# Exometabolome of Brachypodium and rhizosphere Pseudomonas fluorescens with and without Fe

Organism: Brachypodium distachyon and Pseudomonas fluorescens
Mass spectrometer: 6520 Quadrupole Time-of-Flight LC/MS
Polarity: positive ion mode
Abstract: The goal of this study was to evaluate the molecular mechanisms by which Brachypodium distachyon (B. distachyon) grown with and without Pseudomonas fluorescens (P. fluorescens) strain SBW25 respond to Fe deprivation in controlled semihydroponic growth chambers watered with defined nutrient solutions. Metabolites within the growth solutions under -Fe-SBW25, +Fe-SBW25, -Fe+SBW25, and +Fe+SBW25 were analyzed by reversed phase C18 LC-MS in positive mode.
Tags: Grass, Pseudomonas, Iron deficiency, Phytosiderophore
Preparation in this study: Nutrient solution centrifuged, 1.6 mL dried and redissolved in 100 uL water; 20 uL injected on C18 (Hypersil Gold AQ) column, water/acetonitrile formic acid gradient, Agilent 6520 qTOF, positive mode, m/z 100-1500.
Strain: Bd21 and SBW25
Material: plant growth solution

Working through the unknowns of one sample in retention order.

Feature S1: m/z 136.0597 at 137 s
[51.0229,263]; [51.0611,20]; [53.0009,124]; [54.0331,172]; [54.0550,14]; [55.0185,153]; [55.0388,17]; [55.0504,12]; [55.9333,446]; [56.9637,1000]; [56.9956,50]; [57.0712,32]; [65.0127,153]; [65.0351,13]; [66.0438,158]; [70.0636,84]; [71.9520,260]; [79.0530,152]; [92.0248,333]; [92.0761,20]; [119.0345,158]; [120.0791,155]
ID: Best ion formula, uncertain: C4H10NO4+. Some main peaks are unassigned, so the spectrum may be mixed.

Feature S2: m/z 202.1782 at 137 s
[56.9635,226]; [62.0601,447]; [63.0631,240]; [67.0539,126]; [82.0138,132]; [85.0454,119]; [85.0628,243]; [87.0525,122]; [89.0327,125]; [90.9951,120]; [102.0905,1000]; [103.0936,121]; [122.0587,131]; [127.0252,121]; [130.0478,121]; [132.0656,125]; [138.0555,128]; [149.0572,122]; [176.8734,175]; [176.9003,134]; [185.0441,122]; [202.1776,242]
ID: Tentatively 4-Hydroxy-1-(2-hydroxyethyl)-2,2,6,6-tetramethylpiperidine, CC1(C)CC(O)CC(C)(C)N1CCO or a related isomer (C11H23NO2, [M+H]+). Some main peaks are unassigned, so the spectrum may be mixed.

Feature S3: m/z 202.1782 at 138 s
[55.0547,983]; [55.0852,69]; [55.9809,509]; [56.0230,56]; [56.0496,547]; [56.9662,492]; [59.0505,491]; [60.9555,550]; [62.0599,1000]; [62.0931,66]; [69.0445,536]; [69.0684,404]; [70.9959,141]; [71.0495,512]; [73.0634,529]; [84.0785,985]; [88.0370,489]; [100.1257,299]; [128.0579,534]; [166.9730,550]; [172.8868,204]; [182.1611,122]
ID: Ion C11H24NO2+, likely [M+H]+ of C11H23NO2; structure open. Some main peaks are unassigned, so the spectrum may be mixed.

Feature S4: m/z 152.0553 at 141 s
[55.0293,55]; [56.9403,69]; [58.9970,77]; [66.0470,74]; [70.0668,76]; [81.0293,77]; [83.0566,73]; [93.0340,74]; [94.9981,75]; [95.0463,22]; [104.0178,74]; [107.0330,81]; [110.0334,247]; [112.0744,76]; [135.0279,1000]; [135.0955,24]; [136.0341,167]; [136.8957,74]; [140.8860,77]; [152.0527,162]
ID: The ion is C5H6N5O+. This scan alone may not settle the call.

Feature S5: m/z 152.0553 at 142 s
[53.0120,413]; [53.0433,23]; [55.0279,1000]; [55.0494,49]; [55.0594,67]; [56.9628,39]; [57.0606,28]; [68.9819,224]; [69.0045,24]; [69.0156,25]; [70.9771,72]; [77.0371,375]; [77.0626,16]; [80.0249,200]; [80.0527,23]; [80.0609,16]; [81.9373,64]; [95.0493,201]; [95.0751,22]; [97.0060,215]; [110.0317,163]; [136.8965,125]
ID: The ion is C5H6N5O+.

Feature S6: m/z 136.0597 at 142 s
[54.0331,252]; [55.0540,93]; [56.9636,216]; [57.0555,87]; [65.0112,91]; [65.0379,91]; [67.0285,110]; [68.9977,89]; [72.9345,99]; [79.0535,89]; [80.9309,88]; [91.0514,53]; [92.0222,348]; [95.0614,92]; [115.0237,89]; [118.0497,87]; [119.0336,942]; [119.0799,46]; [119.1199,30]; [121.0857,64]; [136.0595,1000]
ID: Best ion formula, uncertain: C4H10NO4+. Confidence 0.68.
Peak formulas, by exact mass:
- m/z 54.0331 C3H4N+
- m/z 118.0497 C4H8NO3+
- m/z 119.0336 C4H7O4+
- m/z 136.0595 precursor

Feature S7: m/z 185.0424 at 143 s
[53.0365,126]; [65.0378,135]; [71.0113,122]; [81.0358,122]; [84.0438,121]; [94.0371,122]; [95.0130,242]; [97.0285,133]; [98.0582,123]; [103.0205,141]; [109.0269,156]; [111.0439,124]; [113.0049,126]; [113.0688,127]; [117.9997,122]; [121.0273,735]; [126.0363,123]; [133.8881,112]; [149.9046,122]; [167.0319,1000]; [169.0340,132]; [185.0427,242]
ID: Mass differences fit H2O to 167.0319, CH2O2 + H2O to 121.0273. Fragments with one fitting formula: 111.0439 C6H7O2+, 71.0113 C3H3O2+, 65.0378 C5H5+.

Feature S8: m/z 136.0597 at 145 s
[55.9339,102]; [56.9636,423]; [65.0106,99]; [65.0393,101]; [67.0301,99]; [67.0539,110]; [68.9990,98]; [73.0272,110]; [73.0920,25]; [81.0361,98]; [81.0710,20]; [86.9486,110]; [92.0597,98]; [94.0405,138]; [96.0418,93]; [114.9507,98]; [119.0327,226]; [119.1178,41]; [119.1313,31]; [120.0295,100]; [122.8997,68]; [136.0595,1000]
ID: Best ion formula, uncertain: C4H10NO4+.

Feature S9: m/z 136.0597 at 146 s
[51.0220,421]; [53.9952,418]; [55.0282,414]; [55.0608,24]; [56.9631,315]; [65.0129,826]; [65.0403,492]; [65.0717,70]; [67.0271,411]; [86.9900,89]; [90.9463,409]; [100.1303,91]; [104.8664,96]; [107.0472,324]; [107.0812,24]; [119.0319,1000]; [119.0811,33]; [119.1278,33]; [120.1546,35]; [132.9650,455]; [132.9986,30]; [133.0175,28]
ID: Best ion formula, uncertain: C4H10NO4+. Some main peaks are unassigned, so the spectrum may be mixed.

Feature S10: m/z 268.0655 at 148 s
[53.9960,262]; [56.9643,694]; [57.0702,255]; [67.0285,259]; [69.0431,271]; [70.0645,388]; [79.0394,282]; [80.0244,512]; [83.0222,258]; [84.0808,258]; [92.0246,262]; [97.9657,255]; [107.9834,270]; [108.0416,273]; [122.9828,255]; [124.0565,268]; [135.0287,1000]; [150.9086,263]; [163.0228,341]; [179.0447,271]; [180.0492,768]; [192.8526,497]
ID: Best ion formula, uncertain: C9H10N5O5+. Confidence 0.57.
Peak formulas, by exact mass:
- m/z 53.9960 C2NO+
- m/z 67.0285 C3H3N2+
- m/z 69.0431 C3H5N2+
- m/z 80.0244 C3H2N3+
- m/z 92.0246 C6H4O+•
- m/z 179.0447 C8H7N2O3+
- m/z 180.0492 C6H6N5O2+
Chance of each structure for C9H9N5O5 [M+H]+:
- O=CNc1nc2c(ncn2COCC(=O)O)c(=O)[nH]1 (in silico), p=0.11
- other, p=0.89

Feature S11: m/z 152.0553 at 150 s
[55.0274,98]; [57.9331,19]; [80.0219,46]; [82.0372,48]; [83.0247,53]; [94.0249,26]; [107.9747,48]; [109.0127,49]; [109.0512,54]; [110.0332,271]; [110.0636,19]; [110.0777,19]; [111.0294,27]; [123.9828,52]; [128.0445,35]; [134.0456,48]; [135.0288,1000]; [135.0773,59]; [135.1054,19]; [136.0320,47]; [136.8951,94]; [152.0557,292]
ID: The ion is C5H6N5O+. Class: Imidazopyrimidines. This scan alone may not settle the call. Confidence 0.98.
Peak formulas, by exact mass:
- m/z 110.0332 C4H4N3O+
- m/z 134.0456 C5H4N5+
- m/z 135.0288 C5H3N4O+
- m/z 152.0557 precursor

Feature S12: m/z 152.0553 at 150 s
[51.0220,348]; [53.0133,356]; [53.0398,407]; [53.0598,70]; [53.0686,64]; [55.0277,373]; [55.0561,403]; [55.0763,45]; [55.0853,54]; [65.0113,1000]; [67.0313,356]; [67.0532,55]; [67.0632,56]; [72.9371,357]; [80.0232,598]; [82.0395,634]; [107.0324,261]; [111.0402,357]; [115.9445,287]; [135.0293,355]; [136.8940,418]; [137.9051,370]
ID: The ion is C5H6N5O+. Some main peaks are unassigned, so the spectrum may be mixed.

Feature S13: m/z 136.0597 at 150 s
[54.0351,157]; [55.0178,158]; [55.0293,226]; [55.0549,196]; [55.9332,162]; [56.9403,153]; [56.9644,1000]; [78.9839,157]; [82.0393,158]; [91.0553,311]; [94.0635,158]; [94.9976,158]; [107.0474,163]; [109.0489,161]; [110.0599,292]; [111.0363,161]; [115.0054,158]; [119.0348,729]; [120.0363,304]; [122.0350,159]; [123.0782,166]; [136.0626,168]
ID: Best ion formula, uncertain: C4H10NO4+. Some main peaks are unassigned, so the spectrum may be mixed.

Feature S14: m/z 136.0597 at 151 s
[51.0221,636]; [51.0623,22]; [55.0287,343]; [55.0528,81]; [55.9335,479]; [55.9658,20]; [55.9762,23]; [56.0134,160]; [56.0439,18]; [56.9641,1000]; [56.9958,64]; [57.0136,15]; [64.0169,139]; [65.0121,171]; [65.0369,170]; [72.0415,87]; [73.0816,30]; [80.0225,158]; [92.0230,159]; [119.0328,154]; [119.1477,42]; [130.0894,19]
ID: Best ion formula, uncertain: C4H10NO4+. This scan alone may not settle the call. Some main peaks are unassigned, so the spectrum may be mixed.

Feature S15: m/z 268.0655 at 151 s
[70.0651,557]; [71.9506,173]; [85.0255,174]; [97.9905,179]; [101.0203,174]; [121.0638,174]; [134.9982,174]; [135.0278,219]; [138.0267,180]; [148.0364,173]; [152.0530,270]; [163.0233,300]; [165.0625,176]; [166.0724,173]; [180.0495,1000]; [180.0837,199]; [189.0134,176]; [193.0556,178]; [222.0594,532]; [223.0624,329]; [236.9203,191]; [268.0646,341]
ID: Mass differences fit CH2O2 to 222.0594. Fragments with one fitting formula: 70.0651 C4H8N+. Commonly read as 70.0651 (proline immonium), though other structures fit.

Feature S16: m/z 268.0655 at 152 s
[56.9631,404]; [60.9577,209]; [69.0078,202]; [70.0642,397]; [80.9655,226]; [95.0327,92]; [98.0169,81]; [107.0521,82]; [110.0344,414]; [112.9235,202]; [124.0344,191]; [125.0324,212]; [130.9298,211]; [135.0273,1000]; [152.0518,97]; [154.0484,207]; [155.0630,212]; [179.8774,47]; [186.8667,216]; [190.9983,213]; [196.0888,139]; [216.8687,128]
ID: Fragments with one fitting formula: 69.0078 C2HN2O+.

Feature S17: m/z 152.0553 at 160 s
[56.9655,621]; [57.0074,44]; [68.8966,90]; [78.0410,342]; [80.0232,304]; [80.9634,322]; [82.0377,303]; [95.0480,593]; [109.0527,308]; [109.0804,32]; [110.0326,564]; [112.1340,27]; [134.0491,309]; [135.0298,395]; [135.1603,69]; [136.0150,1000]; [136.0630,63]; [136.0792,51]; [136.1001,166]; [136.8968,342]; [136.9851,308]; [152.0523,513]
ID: Mass differences fit NH3 to 135.0298. Fragments with one fitting formula: 80.0232 C3H2N3+.

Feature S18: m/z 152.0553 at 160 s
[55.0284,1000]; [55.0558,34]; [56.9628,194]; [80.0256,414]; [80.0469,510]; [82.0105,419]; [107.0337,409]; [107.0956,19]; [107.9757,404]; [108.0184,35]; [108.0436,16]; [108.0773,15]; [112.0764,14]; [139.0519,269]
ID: The ion is C5H6N5O+.

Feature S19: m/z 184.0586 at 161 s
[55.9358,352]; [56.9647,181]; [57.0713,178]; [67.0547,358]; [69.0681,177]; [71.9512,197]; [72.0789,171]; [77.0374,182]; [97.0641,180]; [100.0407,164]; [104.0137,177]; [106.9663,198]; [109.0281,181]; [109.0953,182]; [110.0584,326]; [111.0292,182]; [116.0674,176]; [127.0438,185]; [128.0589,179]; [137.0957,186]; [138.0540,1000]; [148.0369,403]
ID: Ion C8H10NO4+, likely [M+H]+ of C8H9NO4; structure open.

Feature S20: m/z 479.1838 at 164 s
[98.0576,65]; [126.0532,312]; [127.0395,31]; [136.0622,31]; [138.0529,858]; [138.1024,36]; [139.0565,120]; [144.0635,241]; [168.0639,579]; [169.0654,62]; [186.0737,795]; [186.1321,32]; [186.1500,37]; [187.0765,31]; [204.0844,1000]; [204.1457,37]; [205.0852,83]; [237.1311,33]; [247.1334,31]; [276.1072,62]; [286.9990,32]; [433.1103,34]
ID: Likely (NAG)(NAM)-None, CC(=O)NC1C(OC2C(CO)OC(O)C(NC(C)=O)C2OC(C)C(=O)O)OC(CO)C(O)C1O or a close isomer (C19H32N2O13, [M+H-H2O]+). Class: Organooxygen compounds. Confidence 0.80.
Peak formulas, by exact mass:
- m/z 126.0532 C6H8NO2+
- m/z 138.0529 C7H8NO2+
- m/z 144.0635 C6H10NO3+
- m/z 168.0639 C8H10NO3+
- m/z 186.0737 C8H12NO4+
- m/z 204.0844 C8H14NO5+
- m/z 276.1072 C11H18NO7+
Chance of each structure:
- (NAG)(NAM)-None, CC(=O)NC1C(OC2C(CO)OC(O)C(NC(C)=O)C2OC(C)C(=O)O)OC(CO)C(O)C1O as [M+H-H2O]+, p=0.47
- (NAG)(anNAM)-None, CC(=O)NC1C(OC2C3COC(O3)C(NC(C)=O)C2OC(C)C(=O)O)OC(CO)C(O)C1O as [M+H]+, p=0.07
- beta-MurNAc-(1->4)-GlcpNAc, CC(=O)NC1C(O)OC(CO)C(OC2OC(CO)C(O)C(OC(C)C(=O)O)C2NC(C)=O)C1O as [M+H-H2O]+, p=0.07
- CC(=O)NC1C(OC(=O)C(C)OC2C(O)C(CO)OC(O)C2NC(C)=O)OC(CO)C(O)C1O as [M+H-H2O]+, p=0.03
- other, p=0.36

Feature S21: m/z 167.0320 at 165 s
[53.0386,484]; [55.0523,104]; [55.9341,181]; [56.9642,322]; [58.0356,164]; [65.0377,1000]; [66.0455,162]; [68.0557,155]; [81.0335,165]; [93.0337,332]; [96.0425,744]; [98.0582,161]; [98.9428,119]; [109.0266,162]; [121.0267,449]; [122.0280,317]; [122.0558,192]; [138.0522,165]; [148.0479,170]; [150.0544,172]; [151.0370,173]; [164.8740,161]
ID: Ion C8H7O4+, likely [M+H]+ of C8H6O4; structure open. Some main peaks are unassigned, so the spectrum may be mixed.

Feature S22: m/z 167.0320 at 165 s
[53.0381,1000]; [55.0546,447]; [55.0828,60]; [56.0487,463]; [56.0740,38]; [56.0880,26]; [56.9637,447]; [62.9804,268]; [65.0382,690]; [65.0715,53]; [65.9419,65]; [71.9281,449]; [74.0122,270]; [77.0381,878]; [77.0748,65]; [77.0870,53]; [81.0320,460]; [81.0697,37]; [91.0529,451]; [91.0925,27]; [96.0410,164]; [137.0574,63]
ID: Best ion formula, uncertain: C8H7O4+. Confidence 0.73.
Peak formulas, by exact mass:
- m/z 53.0381 C4H5+
- m/z 65.0382 C5H5+
- m/z 77.0381 C6H5+
- m/z 81.0320 C5H5O+
